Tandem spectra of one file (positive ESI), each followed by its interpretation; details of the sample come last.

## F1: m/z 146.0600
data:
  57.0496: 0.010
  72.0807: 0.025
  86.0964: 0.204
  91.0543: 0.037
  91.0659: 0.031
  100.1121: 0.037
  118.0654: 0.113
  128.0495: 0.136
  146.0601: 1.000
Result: Composition C9H8NO+; not identified further. tR 225 s.

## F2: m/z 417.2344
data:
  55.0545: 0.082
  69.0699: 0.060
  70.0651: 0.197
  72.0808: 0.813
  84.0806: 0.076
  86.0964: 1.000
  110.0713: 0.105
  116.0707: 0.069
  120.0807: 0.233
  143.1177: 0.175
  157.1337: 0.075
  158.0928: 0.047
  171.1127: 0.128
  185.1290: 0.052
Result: Best ion formula, uncertain: C18H33N4O7+. tR 225 s.

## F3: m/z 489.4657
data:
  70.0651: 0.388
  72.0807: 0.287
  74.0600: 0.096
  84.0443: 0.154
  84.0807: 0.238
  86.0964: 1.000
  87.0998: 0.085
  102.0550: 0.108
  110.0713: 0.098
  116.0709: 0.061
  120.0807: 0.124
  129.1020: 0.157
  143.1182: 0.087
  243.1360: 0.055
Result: By mass alone: 129.1020 C6H13N2O+, 120.0807 C8H10N+, 102.0550 C4H8NO2+, 86.0964 C5H12N+, 84.0807 C5H10N+, 84.0443 C4H6NO+, 72.0807 C4H10N+, 70.0651 C4H8N+. Often a marker: 86.0964 (leucine or isoleucine immonium), 84.0807 (lysine or pipecolate immonium), 84.0443 (glutamate or glutamine fragment); isomers are possible. tR 225 s.

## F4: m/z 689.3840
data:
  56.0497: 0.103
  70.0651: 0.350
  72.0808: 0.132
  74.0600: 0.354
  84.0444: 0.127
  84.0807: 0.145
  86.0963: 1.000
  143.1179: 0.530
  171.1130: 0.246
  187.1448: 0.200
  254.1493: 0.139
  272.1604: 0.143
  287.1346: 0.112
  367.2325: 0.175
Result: Ion C29H53N8O11+, likely [M+H]+ of C29H52N8O11; structure open. tR 228 s.

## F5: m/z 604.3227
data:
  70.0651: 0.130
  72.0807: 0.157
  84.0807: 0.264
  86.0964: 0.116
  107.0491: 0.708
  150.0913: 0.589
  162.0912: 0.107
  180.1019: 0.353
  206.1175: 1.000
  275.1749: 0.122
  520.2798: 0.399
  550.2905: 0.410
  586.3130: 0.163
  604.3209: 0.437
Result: Best ion formula, uncertain: C31H46N3O9+. tR 229 s.
Candidates for C31H45N3O9 [M+H]+, with the chance of each: O=C(CCc1ccc(O)cc1)NCCCN(CCCCNCC(=O)C(O)C(O)C(O)CO)C(=O)CCc1ccc(O)cc1 (in silico), p=14% | other, p=86%

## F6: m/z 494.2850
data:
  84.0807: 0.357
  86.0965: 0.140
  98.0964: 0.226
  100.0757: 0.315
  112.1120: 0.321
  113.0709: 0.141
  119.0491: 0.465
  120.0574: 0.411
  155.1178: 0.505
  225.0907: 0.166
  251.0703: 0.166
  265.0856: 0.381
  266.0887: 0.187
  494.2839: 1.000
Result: Best ion formula, uncertain: C28H37N4O4+. The selected precursor is its M+1 isotope peak. tR 230 s.

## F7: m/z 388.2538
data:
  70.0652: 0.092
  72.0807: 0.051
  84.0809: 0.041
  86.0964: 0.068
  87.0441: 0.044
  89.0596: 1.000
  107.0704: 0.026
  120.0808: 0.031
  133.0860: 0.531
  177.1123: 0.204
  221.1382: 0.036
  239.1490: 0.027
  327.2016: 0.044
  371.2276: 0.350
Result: [M+NH4]+ of C16H34O9, probably Octaethylene glycol, OCCOCCOCCOCCOCCOCCOCCOCCO. Likely class: Organooxygen compounds. tR 230 s.
Candidates for C16H34O9 [M+NH4]+, with the chance of each: Octaethylene glycol, OCCOCCOCCOCCOCCOCCOCCOCCO, p=90% | other, p=10%

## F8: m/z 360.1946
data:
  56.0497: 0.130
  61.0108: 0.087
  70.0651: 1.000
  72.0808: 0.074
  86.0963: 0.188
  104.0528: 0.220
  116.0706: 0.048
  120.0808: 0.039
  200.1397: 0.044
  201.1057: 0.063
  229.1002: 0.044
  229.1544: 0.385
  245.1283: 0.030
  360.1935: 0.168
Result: Ion C16H30N3O4S+, likely [M+H]+ of C16H29N3O4S; structure open. tR 232 s.
Candidates for C16H29N3O4S [M+H]+, with the chance of each: Met-Pro-Leu, CSCCC(N)C(=O)N1CCCC1C(=O)NC(CC(C)C)C(=O)O, p=20% | Met-Pro-Ile, CCC(C)C(NC(=O)C1CCCN1C(=O)C(N)CCSC)C(=O)O, p=17% | other, p=63%

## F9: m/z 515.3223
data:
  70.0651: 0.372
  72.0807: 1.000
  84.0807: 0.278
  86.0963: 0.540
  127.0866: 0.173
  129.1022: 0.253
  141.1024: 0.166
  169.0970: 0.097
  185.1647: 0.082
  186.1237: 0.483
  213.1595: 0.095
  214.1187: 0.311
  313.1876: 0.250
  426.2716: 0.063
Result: Formula candidates: C28H43N4O5+, score 0.41. By mass alone: 169.0970 C8H13N2O2+, 141.1024 C7H13N2O+, 129.1022 C6H13N2O+, 127.0866 C6H11N2O+, 86.0963 C5H12N+, 84.0807 C5H10N+, 72.0807 C4H10N+, 70.0651 C4H8N+. Often a marker: 86.0963 (leucine or isoleucine immonium), 84.0807 (lysine or pipecolate immonium), 70.0651 (proline immonium); isomers are possible. tR 234 s.

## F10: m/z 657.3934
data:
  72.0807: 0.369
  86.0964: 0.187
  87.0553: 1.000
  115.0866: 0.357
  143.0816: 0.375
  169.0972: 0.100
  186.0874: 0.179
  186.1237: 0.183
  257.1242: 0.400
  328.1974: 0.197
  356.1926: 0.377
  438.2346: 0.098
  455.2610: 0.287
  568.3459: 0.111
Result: Best ion formula, uncertain: C29H53N8O9+. tR 238 s.

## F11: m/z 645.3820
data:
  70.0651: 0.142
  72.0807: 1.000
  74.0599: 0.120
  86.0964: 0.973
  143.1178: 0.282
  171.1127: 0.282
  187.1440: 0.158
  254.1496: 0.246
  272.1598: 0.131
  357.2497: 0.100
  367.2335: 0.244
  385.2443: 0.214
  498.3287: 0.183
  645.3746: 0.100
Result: Ion C29H53N6O10+, likely [M+H]+ of C29H52N6O10; structure open. tR 240 s.

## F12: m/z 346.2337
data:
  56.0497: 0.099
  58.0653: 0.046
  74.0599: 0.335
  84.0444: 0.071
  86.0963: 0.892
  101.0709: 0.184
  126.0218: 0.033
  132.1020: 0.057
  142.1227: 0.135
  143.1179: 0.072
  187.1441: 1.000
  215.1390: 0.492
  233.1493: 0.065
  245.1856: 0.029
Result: Tentatively Thr-Leu-Ile, CCC(C)C(NC(=O)C(CC(C)C)NC(=O)C(N)C(C)O)C(=O)O or a related isomer (C16H31N3O5, [M+H]+). Likely class: Polypeptides. tR 242 s.
Candidates for C16H31N3O5 [M+H]+, with the chance of each: Thr-Ile-Ile, CCC(C)C(NC(=O)C(NC(=O)C(N)C(C)O)C(C)CC)C(=O)O, p=13% | Thr-Ile-Leu, CCC(C)C(NC(=O)C(N)C(C)O)C(=O)NC(CC(C)C)C(=O)O, p=7% | Thr-Leu-Ile, CCC(C)C(NC(=O)C(CC(C)C)NC(=O)C(N)C(C)O)C(=O)O, p=5% | other, p=75%

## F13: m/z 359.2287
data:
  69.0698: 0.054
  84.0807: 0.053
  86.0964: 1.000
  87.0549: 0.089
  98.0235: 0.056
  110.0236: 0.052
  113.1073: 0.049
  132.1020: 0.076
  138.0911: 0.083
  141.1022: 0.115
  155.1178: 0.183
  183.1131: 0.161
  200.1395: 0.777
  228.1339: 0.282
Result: Tentatively Asn-Leu-Ile, CCC(C)C(NC(=O)C(CC(C)C)NC(=O)C(N)CC(N)=O)C(=O)O or a related isomer (C16H30N4O5, [M+H]+). Likely class: Polypeptides. tR 242 s.
Candidates for C16H30N4O5 [M+H]+, with the chance of each: Asn-Ile-Ile, CCC(C)C(NC(=O)C(NC(=O)C(N)CC(N)=O)C(C)CC)C(=O)O, p=10% | Asn-Ile-Leu, CCC(C)C(NC(=O)C(N)CC(N)=O)C(=O)NC(CC(C)C)C(=O)O, p=4% | Asn-Leu-Ile, CCC(C)C(NC(=O)C(CC(C)C)NC(=O)C(N)CC(N)=O)C(=O)O, p=4% | other, p=82%

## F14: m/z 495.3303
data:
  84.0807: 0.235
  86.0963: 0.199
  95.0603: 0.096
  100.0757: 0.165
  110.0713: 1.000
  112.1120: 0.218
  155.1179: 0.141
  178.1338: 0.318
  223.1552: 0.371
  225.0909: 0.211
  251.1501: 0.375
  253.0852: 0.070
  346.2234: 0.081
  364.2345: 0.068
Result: Ion C24H43N6O5+, likely [M+H]+ of C24H42N6O5; structure open. This scan alone may not settle the call. tR 243 s.

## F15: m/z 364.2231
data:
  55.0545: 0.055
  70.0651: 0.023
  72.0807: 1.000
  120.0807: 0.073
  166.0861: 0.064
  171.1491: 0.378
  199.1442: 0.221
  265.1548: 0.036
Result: [M+H]+ of C19H29N3O4; probably Val-Val-Phe, CC(C)C(N)C(=O)NC(C(=O)NC(Cc1ccccc1)C(=O)O)C(C)C or a near isomer. Likely class: Polypeptides. tR 243 s.
Candidates for C19H29N3O4 [M+H]+, with the chance of each: Val-Val-Phe, CC(C)C(N)C(=O)NC(C(=O)NC(Cc1ccccc1)C(=O)O)C(C)C, p=76% | other, p=24%

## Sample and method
Source: Mus musculus
MS platform: Q Exactive
Study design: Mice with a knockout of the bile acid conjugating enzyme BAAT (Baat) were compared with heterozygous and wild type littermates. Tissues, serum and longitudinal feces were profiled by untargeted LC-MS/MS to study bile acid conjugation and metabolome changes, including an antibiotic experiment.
Extract: 70% methanol
Genotype: wild type
Material: feces
Project: BAAT knockout mouse metabolome
Tags: Mouse, bile acid, BAAT
